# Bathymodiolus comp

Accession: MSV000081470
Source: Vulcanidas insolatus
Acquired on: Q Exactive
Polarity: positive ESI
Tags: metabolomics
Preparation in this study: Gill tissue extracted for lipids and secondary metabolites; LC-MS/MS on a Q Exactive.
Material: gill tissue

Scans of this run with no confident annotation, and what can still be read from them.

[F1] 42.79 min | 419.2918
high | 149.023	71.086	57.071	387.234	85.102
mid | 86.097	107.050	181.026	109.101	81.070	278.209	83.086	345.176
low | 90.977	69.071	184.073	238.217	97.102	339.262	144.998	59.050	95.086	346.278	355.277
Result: Low-mass fragments fit 109.101 C8H13+, 107.050 C7H7O+, 86.097 C5H12N+, 85.102 C6H13+, 83.086 C6H11+, 81.070 C6H9+, 71.086 C5H11+, 57.071 C4H9+. Formula: undetermined. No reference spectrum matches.

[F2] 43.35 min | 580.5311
high | 280.264 [C18H34NO+]	262.253 [C18H32N+]	250.253 [C17H32N+]	89.060	133.086
mid | 66.884	95.086 [C7H11+]	57.071 [C4H9+]	85.102 [C6H13+]	56.050 [C3H6N+]	71.086 [C5H11+]	121.102 [C9H13+]	281.268	81.070 [C6H9+]	69.071 [C5H9+]	90.977	67.055 [C5H7+]	97.102 [C7H13+]
low | 59.050 [C3H7O+]	60.045 [C2H6NO+]	135.117 [C10H15+]	177.112	109.101	133.101	83.086	79.055	263.257	501.376	283.176	93.070	544.505	147.117	107.086	86.061
Result: Likely formula C36H69NO4 ([M+H]+, ion C36H70NO4+). (p = 0.92)

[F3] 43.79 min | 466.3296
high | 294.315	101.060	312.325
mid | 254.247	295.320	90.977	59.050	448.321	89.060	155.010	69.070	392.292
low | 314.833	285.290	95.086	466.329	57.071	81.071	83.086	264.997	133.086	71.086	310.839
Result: The ion is C23H49NO6P+.

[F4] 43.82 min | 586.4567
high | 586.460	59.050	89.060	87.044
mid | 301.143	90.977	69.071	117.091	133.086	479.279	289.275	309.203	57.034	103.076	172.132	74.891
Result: Low-mass fragments fit 133.086 C6H13O3+, 117.091 C6H13O2+, 89.060 C4H9O2+, 87.044 C4H7O2+, 69.071 C5H9+, 57.034 C3H5O+. Formula: undetermined. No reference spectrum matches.

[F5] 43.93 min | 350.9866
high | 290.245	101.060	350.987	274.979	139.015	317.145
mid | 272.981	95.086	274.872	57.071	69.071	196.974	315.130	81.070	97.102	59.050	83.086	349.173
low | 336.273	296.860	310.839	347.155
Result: Tentative composition C9H18Cl3NaO4P+. The selected precursor is its M+2 isotope peak.

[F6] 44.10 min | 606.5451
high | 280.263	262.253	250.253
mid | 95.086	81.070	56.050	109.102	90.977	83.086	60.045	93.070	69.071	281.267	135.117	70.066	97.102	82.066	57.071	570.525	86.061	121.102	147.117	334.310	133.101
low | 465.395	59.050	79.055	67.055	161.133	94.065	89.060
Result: The ion is C38H72NO4+.

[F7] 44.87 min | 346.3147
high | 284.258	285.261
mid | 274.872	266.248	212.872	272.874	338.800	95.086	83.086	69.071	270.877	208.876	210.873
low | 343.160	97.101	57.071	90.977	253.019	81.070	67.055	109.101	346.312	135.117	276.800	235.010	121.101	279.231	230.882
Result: Low-mass fragments fit 95.086 C7H11+, 83.086 C6H11+, 69.071 C5H9+. Formula: undetermined. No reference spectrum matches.

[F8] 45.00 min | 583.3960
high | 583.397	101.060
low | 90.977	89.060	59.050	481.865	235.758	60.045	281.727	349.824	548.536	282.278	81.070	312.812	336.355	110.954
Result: Low-mass fragments fit 101.060 C5H9O2+, 89.060 C4H9O2+, 81.070 C6H9+, 60.045 C2H6NO+, 59.050 C3H7O+. Formula: undetermined. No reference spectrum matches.

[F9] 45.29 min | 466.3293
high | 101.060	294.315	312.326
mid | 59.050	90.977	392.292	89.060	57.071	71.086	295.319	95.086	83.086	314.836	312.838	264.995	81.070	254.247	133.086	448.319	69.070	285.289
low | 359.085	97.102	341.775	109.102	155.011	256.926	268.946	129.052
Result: The ion is C23H49NO6P+.

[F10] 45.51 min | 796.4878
high | 146.982 [C2H5NaO4P+]	613.424	184.073	86.097 [C5H12N+]
mid | 614.422	59.050 [C3H7O+]	461.203	471.149	625.711	495.153	90.977	486.122	333.241 [C19H34NaO3+]	780.263	517.981	335.156	548.144	314.670	682.287	344.974	79.055 [C6H7+]	297.167 [C14H26NaO5+]	750.139	576.983	107.034 [C3H7O4+]
Result: Likely formula C44H72NO8P ([M+Na]+, ion C44H72NNaO8P+). (p = 0.73)

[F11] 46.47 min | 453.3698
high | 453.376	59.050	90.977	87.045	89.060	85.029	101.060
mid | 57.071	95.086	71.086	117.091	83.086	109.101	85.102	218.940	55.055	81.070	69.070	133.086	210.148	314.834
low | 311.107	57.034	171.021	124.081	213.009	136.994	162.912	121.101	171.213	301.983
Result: Low-mass fragments fit 133.086 C6H13O3+, 117.091 C6H13O2+, 109.101 C8H13+, 101.060 C5H9O2+, 95.086 C7H11+, 89.060 C4H9O2+, 87.045 C4H7O2+, 85.102 C6H13+, 85.029 C4H5O2+, 83.086 C6H11+, 81.070 C6H9+, 71.086 C5H11+, 69.070 C5H9+. Formula: undetermined. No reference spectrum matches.

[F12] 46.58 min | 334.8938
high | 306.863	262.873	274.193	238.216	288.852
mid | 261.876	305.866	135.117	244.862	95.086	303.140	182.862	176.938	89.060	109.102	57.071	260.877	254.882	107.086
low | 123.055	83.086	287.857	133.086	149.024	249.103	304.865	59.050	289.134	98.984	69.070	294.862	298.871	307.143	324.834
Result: Neutral losses: C2H4 to 306.863, C2H6O to 288.852. Low-mass fragments fit 109.102 C8H13+, 107.086 C8H11+, 95.086 C7H11+, 89.060 C4H9O2+, 57.071 C4H9+. Formula: undetermined. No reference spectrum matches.

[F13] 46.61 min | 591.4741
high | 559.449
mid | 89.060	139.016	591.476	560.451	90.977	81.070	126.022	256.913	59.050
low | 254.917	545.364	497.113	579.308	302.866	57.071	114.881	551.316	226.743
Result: Neutral losses: CH4O to 559.449. Low-mass fragments fit 89.060 C4H9O2+, 81.070 C6H9+, 59.050 C3H7O+. Ranked ion formulas (unconfirmed): C33H68O6P+ 0.49; C35H63N2O5+ 0.12. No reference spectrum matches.

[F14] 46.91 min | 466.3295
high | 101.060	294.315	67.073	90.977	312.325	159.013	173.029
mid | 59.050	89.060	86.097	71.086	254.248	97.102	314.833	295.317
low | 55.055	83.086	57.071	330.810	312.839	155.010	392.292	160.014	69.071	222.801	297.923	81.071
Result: The ion is C23H49NO6P+.

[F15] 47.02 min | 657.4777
high | 59.050 [C3H7O+]
mid | 101.060 [C5H9O2+]	268.264	514.498	117.091 [C6H13O2+]	57.034 [C3H5O+]	89.060 [C4H9O2+ (piece *COC(C)CO)]	90.977	262.254
low | 87.045 [C4H7O2+]	81.070 [C6H9+]	115.075 [C6H11O2+]	133.087	532.520	83.086	199.766	317.792
Result: [M+H]+ of C33H68O12, probably PPG (11), CC(O)COC(C)COC(C)COC(C)COC(C)COC(C)COC(C)COC(C)COC(C)COC(C)COC(C)CO. (p = 0.85).
Candidates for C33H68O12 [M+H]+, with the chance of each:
- PPG (11), CC(O)COC(C)COC(C)COC(C)COC(C)COC(C)COC(C)COC(C)COC(C)COC(C)COC(C)CO, p=85%
- none of these, p=15%
